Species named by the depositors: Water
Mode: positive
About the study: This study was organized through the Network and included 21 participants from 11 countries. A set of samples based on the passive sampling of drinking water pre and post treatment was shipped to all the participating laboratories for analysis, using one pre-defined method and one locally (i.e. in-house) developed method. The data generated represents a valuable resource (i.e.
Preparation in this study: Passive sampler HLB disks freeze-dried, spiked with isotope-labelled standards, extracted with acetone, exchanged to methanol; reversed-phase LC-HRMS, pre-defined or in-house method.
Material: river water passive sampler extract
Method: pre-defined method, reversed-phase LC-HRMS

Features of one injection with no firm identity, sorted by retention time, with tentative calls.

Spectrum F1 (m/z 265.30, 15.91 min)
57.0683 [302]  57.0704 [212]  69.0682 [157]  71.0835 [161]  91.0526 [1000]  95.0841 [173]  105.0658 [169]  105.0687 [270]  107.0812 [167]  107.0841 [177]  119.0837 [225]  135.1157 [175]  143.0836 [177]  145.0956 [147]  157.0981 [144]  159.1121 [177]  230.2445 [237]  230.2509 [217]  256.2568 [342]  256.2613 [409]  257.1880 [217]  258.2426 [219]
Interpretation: Unassigned.

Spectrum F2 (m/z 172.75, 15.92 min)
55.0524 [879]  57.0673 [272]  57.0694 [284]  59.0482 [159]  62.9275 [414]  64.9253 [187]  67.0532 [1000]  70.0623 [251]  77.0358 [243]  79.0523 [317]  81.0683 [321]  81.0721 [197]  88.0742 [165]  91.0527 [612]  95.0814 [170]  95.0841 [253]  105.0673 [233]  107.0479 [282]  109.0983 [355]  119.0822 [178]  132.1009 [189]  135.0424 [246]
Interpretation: No annotation.

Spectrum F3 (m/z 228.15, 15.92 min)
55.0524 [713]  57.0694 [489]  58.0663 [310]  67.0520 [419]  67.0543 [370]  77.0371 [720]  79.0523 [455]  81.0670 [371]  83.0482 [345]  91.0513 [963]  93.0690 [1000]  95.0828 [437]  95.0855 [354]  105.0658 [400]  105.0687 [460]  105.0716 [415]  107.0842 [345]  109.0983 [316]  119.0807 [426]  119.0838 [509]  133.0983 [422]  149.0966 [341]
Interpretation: By mass alone: 149.0966 C10H13O+, 95.0855 C7H11+, 67.0543 C5H7+.
